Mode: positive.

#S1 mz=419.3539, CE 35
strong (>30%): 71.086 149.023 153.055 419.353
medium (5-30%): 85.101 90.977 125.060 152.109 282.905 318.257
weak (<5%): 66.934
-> Low-mass fragments fit 153.055 C8H9O3+, 125.060 C7H9O2+, 85.101 C6H13+, 71.086 C5H11+. No formula scored well. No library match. The spectrum may be mixed. tR 6.1 min.

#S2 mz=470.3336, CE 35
strong (>30%): 89.060 [C4H9O2+] 133.086
medium (5-30%): 67.096 71.086 [C5H11+] 73.028 [C3H5O2+] 85.101 [C6H13+] 87.044 [C4H7O2+] 90.063 110.896 177.112 [C8H17O4+] 283.176 [C12H27O7+ loss of C10H21NO2]
-> Tentative composition C22H48NO9+. The spectrum may be mixed. tR 6.1 min.
Structure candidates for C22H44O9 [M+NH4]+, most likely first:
CCCCCCOCCOCCOCCOCCOCCOCCOCCOC(C)=O: 0.13
CCCCCCOCCOCCOCCOCCOCCOCCOCCC(=O)OC: 0.07
other: 0.80

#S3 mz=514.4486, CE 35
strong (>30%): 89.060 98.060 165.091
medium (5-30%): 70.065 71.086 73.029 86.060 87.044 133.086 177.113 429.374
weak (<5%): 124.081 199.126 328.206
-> Low-mass fragments fit 165.091 C10H13O2+, 98.060 C5H8NO+, 89.060 C4H9O2+, 87.044 C4H7O2+, 86.060 C4H8NO+, 73.029 C3H5O2+, 71.086 C5H11+, 70.065 C4H8N+. No formula scored well. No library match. The spectrum may be mixed. tR 6.2 min.

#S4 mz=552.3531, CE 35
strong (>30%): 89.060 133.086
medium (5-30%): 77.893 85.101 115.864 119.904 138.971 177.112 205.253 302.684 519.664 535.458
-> Low-mass fragments fit 89.060 C4H9O2+, 85.101 C6H13+. Ranked ion formulas (unconfirmed): C30H50NO8+, score 0.17. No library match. The spectrum may be mixed. tR 6.2 min.

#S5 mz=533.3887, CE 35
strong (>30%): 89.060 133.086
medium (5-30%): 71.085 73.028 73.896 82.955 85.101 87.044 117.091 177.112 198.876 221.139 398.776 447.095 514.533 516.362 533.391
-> Low-mass fragments fit 117.091 C6H13O2+, 89.060 C4H9O2+, 87.044 C4H7O2+, 85.101 C6H13+, 73.028 C3H5O2+, 71.085 C5H11+. No formula scored well. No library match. The spectrum may be mixed. tR 6.2 min.

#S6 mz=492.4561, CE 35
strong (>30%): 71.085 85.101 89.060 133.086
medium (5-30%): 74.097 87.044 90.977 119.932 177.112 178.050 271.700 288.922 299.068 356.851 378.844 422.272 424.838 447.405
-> Low-mass fragments fit 89.060 C4H9O2+, 87.044 C4H7O2+, 85.101 C6H13+, 74.097 C4H12N+, 71.085 C5H11+. No formula scored well. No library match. tR 6.2 min.

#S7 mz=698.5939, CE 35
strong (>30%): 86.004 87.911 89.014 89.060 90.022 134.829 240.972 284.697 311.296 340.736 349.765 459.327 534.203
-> Tentative composition C41H80NO7+. Some main peaks are unassigned, so the spectrum may be mixed. tR 6.2 min.

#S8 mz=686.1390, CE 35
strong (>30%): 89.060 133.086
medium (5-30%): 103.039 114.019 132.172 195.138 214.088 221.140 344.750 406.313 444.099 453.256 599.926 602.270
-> Low-mass fragments fit 114.019 C4H4NO3+, 103.039 C4H7O3+, 89.060 C4H9O2+. No formula scored well. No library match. tR 6.2 min.

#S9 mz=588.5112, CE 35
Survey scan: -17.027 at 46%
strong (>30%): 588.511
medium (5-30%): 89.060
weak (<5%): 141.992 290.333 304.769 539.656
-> Composition C36H66N3O3+; not identified further. This scan alone may not settle the call. tR 6.2 min.

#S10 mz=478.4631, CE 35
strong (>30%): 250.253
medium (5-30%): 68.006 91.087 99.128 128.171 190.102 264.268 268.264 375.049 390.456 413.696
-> Tentatively the lipid Cer 31:1;O2 (C31H61NO3, [M+H-H2O]+). Some main peaks are unassigned, so the spectrum may be mixed. tR 6.2 min.

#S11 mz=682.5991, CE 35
strong (>30%): 89.060 133.086
medium (5-30%): 85.101 [C6H13+] 86.972 87.044 [C4H7O2+] 90.063 117.091 [C6H13O2+] 134.089 177.112 179.172 214.829 221.139 247.861 304.807 447.487 535.537
weak (<5%): 86.904
-> Tentative composition C41H80NO6+. The spectrum may be mixed. tR 6.3 min.

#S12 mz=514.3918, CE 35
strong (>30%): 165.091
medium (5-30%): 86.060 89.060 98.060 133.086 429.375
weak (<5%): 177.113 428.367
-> Low-mass fragments fit 165.091 C10H13O2+, 98.060 C5H8NO+, 89.060 C4H9O2+, 86.060 C4H8NO+. Ranked ion formulas (unconfirmed): C32H52NO4+, score 0.16; C29H56NO4S+, score 0.12. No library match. The spectrum may be mixed. tR 6.3 min.

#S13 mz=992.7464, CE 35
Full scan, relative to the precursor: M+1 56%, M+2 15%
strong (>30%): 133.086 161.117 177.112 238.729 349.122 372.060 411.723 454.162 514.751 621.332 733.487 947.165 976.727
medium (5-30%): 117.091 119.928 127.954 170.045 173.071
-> Low-mass fragments fit 117.091 C6H13O2+. No formula scored well. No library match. tR 6.3 min.

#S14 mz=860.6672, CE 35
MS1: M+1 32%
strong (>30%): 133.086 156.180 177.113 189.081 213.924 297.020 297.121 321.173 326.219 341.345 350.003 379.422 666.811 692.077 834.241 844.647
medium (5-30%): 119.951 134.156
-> Tentative composition C44H94NO14+. This scan alone may not settle the call. tR 6.3 min.

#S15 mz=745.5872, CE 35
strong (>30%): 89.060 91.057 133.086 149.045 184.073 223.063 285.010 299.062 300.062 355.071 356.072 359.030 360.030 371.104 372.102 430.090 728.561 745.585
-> Tentative composition C41H82N2O7P+. The spectrum may be mixed. tR 6.3 min.

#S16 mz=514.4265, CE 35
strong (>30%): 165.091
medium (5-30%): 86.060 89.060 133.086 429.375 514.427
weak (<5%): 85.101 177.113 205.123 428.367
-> Low-mass fragments fit 165.091 C10H13O2+, 89.060 C4H9O2+, 86.060 C4H8NO+. No formula scored well. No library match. The spectrum may be mixed. tR 6.3 min.

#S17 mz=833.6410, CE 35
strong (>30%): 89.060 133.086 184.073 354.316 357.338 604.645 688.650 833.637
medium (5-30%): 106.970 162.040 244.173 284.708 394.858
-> Low-mass fragments fit 89.060 C4H9O2+. No formula scored well. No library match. tR 6.3 min.

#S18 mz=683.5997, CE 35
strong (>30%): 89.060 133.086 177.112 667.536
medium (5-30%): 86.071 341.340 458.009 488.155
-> Tentative composition C41H80NO6+. What was isolated is the M+1 isotope of that ion. The spectrum may be mixed. tR 6.3 min.

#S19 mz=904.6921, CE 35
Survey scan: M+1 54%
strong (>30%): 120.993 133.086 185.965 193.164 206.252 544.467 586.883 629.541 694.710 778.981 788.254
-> Tentative composition C46H98NO15+. This scan alone may not settle the call. tR 6.3 min.

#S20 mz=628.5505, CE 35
strong (>30%): 89.060 133.086 241.217 [C15H29O2+] 415.255
medium (5-30%): 85.101 [C6H13+] 87.044 [C4H7O2+] 103.039 [C4H7O3+] 103.075 [C5H11O2+] 177.112 221.139 227.201 [C14H27O2+] 235.118 [C10H19O6+] 313.274 [C19H37O3+] 327.201 337.273 [C21H37O3+] 371.228 429.234 575.503 [C37H67O4+ loss of 2 H2O + NH3]
-> Tentative composition C37H74NO6+. The spectrum may be mixed. tR 6.3 min.

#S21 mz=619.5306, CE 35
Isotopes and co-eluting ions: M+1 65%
strong (>30%): 92.881 93.923 97.925 111.080 [C7H11O+] 241.856 377.875 527.484 [C36H63O2+ loss of C3H8O3] 601.521 [C39H69O4+ loss of H2O] 619.533 [precursor]
-> Tentative composition C39H71O5+. tR 6.3 min.

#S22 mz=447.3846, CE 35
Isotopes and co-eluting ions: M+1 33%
strong (>30%): 135.081 [C9H11O+] 165.091 [C10H13O2+] 429.374 [C29H49O2+ loss of H2O]
medium (5-30%): 107.086 [C8H11+] 163.076 [C10H11O2+] 181.086 [C10H13O3+] 447.385 [precursor]
weak (<5%): 139.076 [C8H11O2+] 149.096 153.091 163.112 191.107 205.123 [C13H17O2+] 401.379 [C28H49O+ loss of CH2O2]
-> Tentatively Tocopherylquinone, CC1=C(C)C(=O)C(CCC(C)(O)CCCC(C)CCCC(C)CCCC(C)C)=C(C)C1=O or a related isomer (C29H50O3, [M+H]+). Likely class: Prenol lipids. tR 6.3 min.
Structure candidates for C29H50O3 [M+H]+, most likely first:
Tocopherylquinone, CC1=C(C)C(=O)C(CCC(C)(O)CCCC(C)CCCC(C)CCCC(C)C)=C(C)C1=O: 0.51
CC1=C(C)C(=O)C2(CCC(C)CCCC(C)CCCC(C)CCCC(C)C)OC2(C)C1=O: 0.06
CC1=C(C)C2=C(CCC(C)(CCCC(C)CCCC(C)CCCC(C)C)O2)C(C)(O)C1=O: 0.06
Cc1c(O)c(C)c2c(c1CO)OC(C)(CCCC(C)CCCC(C)CCCC(C)C)CC2: 0.05
CC1=C(C)C(C)(O)C(=O)C2=C1OC(C)(CCCC(C)CCCC(C)CCCC(C)C)CC2: 0.04
other: 0.28

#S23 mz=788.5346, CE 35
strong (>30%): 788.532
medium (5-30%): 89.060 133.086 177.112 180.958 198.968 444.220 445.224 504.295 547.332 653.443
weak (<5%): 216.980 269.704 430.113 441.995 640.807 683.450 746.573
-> Low-mass fragments fit 89.060 C4H9O2+. No formula scored well. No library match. The spectrum may be mixed. tR 6.4 min.

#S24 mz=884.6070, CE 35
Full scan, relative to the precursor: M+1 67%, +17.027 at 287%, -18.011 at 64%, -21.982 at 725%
strong (>30%): 884.607 [precursor]
medium (5-30%): 722.556
weak (<5%): 104.111 109.945 114.092 [C6H12NO+] 119.974 119.984 121.942 140.974 227.200 [C14H27O2+] 295.784 365.106 [C12H22NaO11+] 478.522 761.016
-> Tentative composition C46H87NNaO13+. Likely class: Sphingolipids. tR 6.4 min.

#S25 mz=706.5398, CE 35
strong (>30%): 184.075 [C12H10NO+] 185.078
medium (5-30%): 86.097 [C5H12N+] 125.001 [C2H6O4P+] 186.079
weak (<5%): 87.100 187.083
-> Likely formula C38H76NO8P ([M+H]+, ion C38H77NO8P+). Likely class: Glycerophospholipids. This scan alone may not settle the call. The spectrum may be mixed. tR 6.4 min.

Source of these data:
Organism or sample type: Homo sapiens
Instrument: Obitrap ID-X Tribrid
Decomposition stage: Fresh
Material: tibial bone
Time: 2-10 days (fresh, pre-placement)
Clinical group: deceased body donor
Method: reversed-phase C18, positive ESI, lipidomics
Title: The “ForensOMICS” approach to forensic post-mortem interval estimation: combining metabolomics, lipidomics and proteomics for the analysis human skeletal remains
